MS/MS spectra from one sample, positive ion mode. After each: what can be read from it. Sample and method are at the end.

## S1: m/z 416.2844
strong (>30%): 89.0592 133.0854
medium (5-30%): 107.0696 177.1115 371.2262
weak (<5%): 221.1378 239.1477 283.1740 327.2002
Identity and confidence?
Ion C18H42NO9+, likely [M+NH4]+ of C18H38O9; structure open. Class: Organooxygen compounds. Estimated probability 0.84. tR 3.2 min.
Assigned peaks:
371.2262 C16H35O9+ (loss of C2H7N)
327.2002 C14H31O8+ (loss of C4H11NO)
283.1740 C12H27O7+
177.1115 C8H17O4+
133.0854 C6H13O3+
107.0696 C4H11O3+
89.0592 C4H9O2+
Chance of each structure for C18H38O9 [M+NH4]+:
41% 3,6,9,12,15,18,21,24-octaoxahexacosan-1-ol, CCOCCOCCOCCOCCOCCOCCOCCOCCO
59% something else

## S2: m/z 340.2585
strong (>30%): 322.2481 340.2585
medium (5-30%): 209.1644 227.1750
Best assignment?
Likely O=C1CCCCCNC(=O)CCCCCNC(=O)CCCCCN1 (C18H33N3O3, [M+H]+). Class: Lactams. Estimated probability 0.75. tR 3.3 min.
Assigned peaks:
340.2585 C18H34N3O3+ precursor
322.2481 C18H32N3O2+ (loss of H2O)
227.1750 C12H23N2O2+
209.1644 C12H21N2O+
Chance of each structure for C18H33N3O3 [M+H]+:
75% O=C1CCCCCNC(=O)CCCCCNC(=O)CCCCCN1
25% something else

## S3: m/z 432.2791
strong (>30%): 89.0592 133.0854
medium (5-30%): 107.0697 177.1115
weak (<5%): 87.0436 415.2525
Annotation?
Likely Nonaethylene glycol, OCCOCCOCCOCCOCCOCCOCCOCCOCCO (C18H38O10, [M+NH4]+). Class: Organooxygen compounds. Estimated probability 0.88. tR 3.4 min.
Assigned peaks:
415.2525 C18H39O10+ (loss of NH3)
177.1115 C8H17O4+
133.0854 C6H13O3+
107.0697 C4H11O3+
89.0592 C4H9O2+
87.0436 C4H7O2+
Chance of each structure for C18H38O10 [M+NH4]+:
88% Nonaethylene glycol, OCCOCCOCCOCCOCCOCCOCCOCCOCCO
12% something else

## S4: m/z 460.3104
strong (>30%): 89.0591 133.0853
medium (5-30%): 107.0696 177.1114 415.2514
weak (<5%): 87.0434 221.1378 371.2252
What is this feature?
[M+NH4]+ of C20H42O10; best candidate, uncertain: PEG-10EO, CCOCCOCCOCCOCCOCCOCCOCCOCCOCCO. Class: Organooxygen compounds. Estimated probability 0.54. tR 3.4 min.
Assigned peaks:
415.2514 C18H39O10+ (loss of C2H7N)
177.1114 C8H17O4+
133.0853 C6H13O3+
107.0696 C4H11O3+
89.0591 C4H9O2+
Chance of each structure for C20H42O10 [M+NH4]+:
54% PEG-10EO, CCOCCOCCOCCOCCOCCOCCOCCOCCOCCO
46% something else

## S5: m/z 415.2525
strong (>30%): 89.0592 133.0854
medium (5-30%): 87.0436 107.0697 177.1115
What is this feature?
[M+H]+ of C18H38O10; best candidate, uncertain: Nonaethylene glycol, OCCOCCOCCOCCOCCOCCOCCOCCOCCO. Class: Organooxygen compounds. Estimated probability 0.59. tR 3.4 min.
Assigned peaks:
177.1115 C8H17O4+
133.0854 C6H13O3+
107.0697 C4H11O3+
89.0592 C4H9O2+
87.0436 C4H7O2+
Chance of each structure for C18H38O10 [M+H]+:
59% Nonaethylene glycol, OCCOCCOCCOCCOCCOCCOCCOCCOCCO
41% something else

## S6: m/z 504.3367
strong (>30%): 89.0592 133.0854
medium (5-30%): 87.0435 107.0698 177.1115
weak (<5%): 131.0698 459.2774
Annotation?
[M+NH4]+ of C22H46O11; best candidate, uncertain: CCOCCOCCOCCOCCOCCOCCOCCOCCOCCOCCO. Class: Organooxygen compounds. Estimated probability 0.64. tR 3.6 min.
Assigned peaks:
177.1115 C8H17O4+
133.0854 C6H13O3+
107.0698 C4H11O3+
89.0592 C4H9O2+
87.0435 C4H7O2+
Chance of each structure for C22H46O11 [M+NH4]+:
64% CCOCCOCCOCCOCCOCCOCCOCCOCCOCCOCCO
3% OCCOCCOCCOCCOCCCCOCCOCCOCCOCCOCCO
33% something else

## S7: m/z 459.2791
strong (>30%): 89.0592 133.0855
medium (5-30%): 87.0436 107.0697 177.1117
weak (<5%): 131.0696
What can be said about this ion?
Likely decaethylene glycol, OCCOCCOCCOCCOCCOCCOCCOCCOCCOCCO (C20H42O11, [M+H]+). Class: Organooxygen compounds. Estimated probability 0.72. tR 3.7 min.
Assigned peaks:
177.1117 C8H17O4+
133.0855 C6H13O3+
107.0697 C4H11O3+
89.0592 C4H9O2+
87.0436 C4H7O2+
Chance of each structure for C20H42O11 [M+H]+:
72% decaethylene glycol, OCCOCCOCCOCCOCCOCCOCCOCCOCCOCCO
28% something else

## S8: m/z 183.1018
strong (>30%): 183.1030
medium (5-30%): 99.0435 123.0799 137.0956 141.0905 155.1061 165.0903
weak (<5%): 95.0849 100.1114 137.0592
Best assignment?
Neutral losses: H2O to 165.0903, CO to 155.1061, C2H2O to 141.0905, CH2O2 to 137.0956. Small ions: 165.0903 C10H13O2+, 155.1061 C9H15O2+, 141.0905 C8H13O2+, 137.0956 C9H13O+, 137.0592 C8H9O2+, 123.0799 C8H11O+, 99.0435 C5H7O2+, 95.0849 C7H11+. No formula scored well. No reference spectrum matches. tR 3.7 min.

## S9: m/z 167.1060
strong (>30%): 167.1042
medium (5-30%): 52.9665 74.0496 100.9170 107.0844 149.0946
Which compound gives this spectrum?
Ion C10H15O2+, likely [M+H]+ of C10H14O2; structure open. Estimated probability 0.88. tR 4.0 min.
Assigned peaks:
167.1042 C10H15O2+ precursor
149.0946 C10H13O+ (loss of H2O)
107.0844 C8H11+ (loss of C2H4O2)
Chance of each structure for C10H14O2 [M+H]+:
12% 2-methyl-2-[(E)-3-oxobut-1-enyl]cyclopentan-1-one, CC(=O)C=CC1(C)CCCC1=O
6% methyl (2Z,6Z)-cycloocta-2,6-diene-1-carboxylate, COC(=O)C1C=CCCC=CC1
82% something else

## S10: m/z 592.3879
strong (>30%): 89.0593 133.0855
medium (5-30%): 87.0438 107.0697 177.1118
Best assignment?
Ion C26H58NO13+, likely [M+NH4]+ of C26H54O13; structure open. Class: Organooxygen compounds. Estimated probability 0.82. tR 4.0 min.
Assigned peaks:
177.1118 C8H17O4+
133.0855 C6H13O3+
107.0697 C4H11O3+
89.0593 C4H9O2+
87.0438 C4H7O2+
Chance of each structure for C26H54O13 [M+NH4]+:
16% CCOCCOCCOCCOCCOCCOCCOCCOCCOCCOCCOCCOCCO
9% OCCOCCOCCOCCOCCOCCCCOCCOCCOCCOCCOCCOCCO
75% something else

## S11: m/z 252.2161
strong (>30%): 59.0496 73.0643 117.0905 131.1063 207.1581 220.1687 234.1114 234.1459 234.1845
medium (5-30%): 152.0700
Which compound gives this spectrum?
Ion C12H30NO4+, likely [M+NH4]+ of C12H26O4; structure open. tR 4.1 min.

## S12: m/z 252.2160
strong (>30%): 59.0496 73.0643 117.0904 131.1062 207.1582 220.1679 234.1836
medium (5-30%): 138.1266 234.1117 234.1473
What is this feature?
Ion C12H30NO4+, likely [M+NH4]+ of C12H26O4; structure open. Estimated probability 0.72. tR 4.1 min.
Assigned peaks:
207.1582 C10H23O4+ (loss of C2H7N)
131.1062 C7H15O2+
117.0904 C6H13O2+
73.0643 C4H9O+
59.0496 C3H7O+
Chance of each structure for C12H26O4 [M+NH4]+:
6% 1-ethoxy-2-[2-(2-methoxypropoxy)propoxy]propane, CCOCC(C)OCC(C)OCC(C)OC
5% 2-[2-(2-ethoxypropoxy)propoxy]-1-methoxypropane, CCOC(C)COC(C)COC(C)COC
89% something else

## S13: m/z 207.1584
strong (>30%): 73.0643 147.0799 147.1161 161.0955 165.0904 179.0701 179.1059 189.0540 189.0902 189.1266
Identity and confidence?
Composition C10H23O4+; not identified further. A better scan would help confirm this. tR 4.1 min.

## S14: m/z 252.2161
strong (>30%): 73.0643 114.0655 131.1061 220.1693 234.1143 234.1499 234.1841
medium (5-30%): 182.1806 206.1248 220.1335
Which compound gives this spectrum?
Ion formula probably C12H30NO4+. A better scan would help confirm this. tR 4.3 min.

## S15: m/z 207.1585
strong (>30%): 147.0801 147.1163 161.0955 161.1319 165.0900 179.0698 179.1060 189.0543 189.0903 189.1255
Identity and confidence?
Composition C10H23O4+; not identified further. A better scan would help confirm this. tR 4.3 min.

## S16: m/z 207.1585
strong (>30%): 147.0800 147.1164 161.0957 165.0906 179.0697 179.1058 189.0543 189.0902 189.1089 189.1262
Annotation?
Composition C10H23O4+; not identified further. A better scan would help confirm this. tR 4.4 min.

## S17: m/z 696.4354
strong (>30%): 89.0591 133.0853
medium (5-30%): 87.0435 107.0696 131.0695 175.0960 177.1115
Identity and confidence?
Likely HO-PEG15-OH, OCCOCCOCCOCCOCCOCCOCCOCCOCCOCCOCCOCCOCCOCCOCCO (C30H62O16, [M+NH4]+). Class: Organooxygen compounds. Estimated probability 0.89. tR 4.4 min.
Assigned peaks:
177.1115 C8H17O4+
175.0960 C8H15O4+
133.0853 C6H13O3+
131.0695 C6H11O3+
107.0696 C4H11O3+
89.0591 C4H9O2+
87.0435 C4H7O2+
Chance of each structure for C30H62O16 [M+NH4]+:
89% HO-PEG15-OH, OCCOCCOCCOCCOCCOCCOCCOCCOCCOCCOCCOCCOCCOCCOCCO
11% something else

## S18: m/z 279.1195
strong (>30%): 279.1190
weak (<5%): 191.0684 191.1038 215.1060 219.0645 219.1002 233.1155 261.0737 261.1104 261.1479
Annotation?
Ion formula probably C13H20NaO5+. A better scan would help confirm this. tR 4.5 min.

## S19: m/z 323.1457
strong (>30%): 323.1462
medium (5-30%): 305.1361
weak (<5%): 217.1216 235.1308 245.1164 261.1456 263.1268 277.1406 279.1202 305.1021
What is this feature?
Ion formula probably C15H24NaO6+. Estimated probability 0.51. tR 4.6 min.
Assigned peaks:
323.1462 C15H24NaO6+ precursor
279.1202 C13H20NaO5+ (loss of C2H4O)
277.1406 C14H22NaO4+ (loss of CH2O2)
263.1268 C15H19O4+ (loss of H5NaO2)
261.1456 C14H22NaO3+ (loss of CH2O3)
245.1164 C15H17O3+ (loss of H7NaO3)
217.1216 C14H17O2+

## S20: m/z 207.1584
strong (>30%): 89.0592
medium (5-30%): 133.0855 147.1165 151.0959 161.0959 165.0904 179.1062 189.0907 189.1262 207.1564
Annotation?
[M+H]+ of C10H22O4; best candidate, uncertain: Triethylene glycol monobutyl ether, CCCCOCCOCCOCCO. tR 4.8 min.

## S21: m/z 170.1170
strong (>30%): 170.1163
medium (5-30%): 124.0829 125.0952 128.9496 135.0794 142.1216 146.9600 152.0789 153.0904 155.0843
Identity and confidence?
Composition C9H16NO2+; not identified further. May be an in-source fragment. tR 4.9 min.

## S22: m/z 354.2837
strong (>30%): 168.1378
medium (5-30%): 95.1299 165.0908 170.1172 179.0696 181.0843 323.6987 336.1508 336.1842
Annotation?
Composition C17H40NO6+; not identified further. A better scan would help confirm this. Estimated probability 0.93. tR 5.0 min.
Assigned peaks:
170.1172 C9H16NO2+
168.1378 C10H18NO+
165.0908 C10H13O2+

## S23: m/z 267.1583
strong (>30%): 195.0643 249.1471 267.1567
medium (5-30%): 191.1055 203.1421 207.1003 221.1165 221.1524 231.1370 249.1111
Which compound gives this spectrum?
Ion C15H23O4+, likely [M+H]+ of C15H22O4; structure open. Estimated probability 0.79. tR 5.1 min.
Assigned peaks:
267.1567 C15H23O4+ precursor
249.1471 C15H21O3+ (loss of H2O)
231.1370 C15H19O2+ (loss of 2 H2O)
221.1524 C14H21O2+ (loss of CH2O2)
221.1165 C13H17O3+ (loss of C2H6O)
207.1003 C12H15O3+ (loss of C3H8O)
203.1421 C14H19O+ (loss of CH2O2 + H2O)
195.0643 C10H11O4+ (loss of C5H12)
191.1055 C12H15O2+ (loss of C3H8O2)
Chance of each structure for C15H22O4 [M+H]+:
21% CC1=COC2OC3(C)CCC4C(C)CCC1C24OO3
3% Deoxyartemisinin, CC1CCC2C(C)C(=O)OC3OC4(C)CCC1C32O4
76% something else

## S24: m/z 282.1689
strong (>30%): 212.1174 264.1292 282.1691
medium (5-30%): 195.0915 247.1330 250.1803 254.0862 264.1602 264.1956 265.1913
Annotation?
Ion formula probably C15H24NO4+. tR 5.2 min.

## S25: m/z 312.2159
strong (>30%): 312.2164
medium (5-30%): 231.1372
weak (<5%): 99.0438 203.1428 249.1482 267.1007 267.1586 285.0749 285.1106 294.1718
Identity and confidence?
Ion formula probably C17H30NO4+. Estimated probability 0.89. tR 5.2 min.
Assigned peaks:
312.2164 C17H30NO4+ precursor
267.1586 C15H23O4+ (loss of C2H7N)
249.1482 C15H21O3+ (loss of C2H9NO)
231.1372 C15H19O2+ (loss of C2H11NO2)
203.1428 C14H19O+
99.0438 C5H7O2+

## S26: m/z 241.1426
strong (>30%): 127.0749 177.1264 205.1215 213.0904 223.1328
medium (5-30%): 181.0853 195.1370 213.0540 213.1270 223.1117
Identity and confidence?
Ion C13H21O4+, likely [M+H]+ of C13H20O4; structure open. Estimated probability 0.78. tR 5.5 min.
Assigned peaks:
223.1328 C13H19O3+ (loss of H2O)
205.1215 C13H17O2+ (loss of 2 H2O)
195.1370 C12H19O2+ (loss of CH2O2)
181.0853 C10H13O3+ (loss of C3H8O)
177.1264 C12H17O+ (loss of CH2O2 + H2O)
127.0749 C7H11O2+

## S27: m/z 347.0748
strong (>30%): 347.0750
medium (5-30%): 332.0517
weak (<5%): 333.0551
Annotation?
Ion formula probably C17H15O8+. Class: Flavonoids. Estimated probability 0.83. tR 5.8 min.
Assigned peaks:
347.0750 C17H15O8+ precursor
332.0517 C16H12O8+•

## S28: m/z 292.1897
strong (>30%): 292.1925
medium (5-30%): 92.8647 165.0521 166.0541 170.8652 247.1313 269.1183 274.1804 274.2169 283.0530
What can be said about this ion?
Ion formula probably C17H26NO3+. tR 6.1 min.

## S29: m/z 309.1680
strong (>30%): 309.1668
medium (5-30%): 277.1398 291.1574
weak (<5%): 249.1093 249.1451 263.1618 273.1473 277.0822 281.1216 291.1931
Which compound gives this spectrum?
Ion formula probably C17H25O5+. A better scan would help confirm this. tR 6.3 min.

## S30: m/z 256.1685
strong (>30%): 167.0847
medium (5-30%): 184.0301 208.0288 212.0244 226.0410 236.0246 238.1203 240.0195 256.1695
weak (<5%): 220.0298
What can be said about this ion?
Composition C17H22NO+; not identified further. Class: Benzene and substituted derivatives. A better scan would help confirm this. Estimated probability 0.98. tR 6.3 min.
Assigned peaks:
256.1695 C17H22NO+ precursor
167.0847 C13H11+ (loss of C4H11NO)

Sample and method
Source given for the study: environmental samples
Acquired on: LTQ Orbitrap Elite
Material: sea spray aerosol on filter
Dataset: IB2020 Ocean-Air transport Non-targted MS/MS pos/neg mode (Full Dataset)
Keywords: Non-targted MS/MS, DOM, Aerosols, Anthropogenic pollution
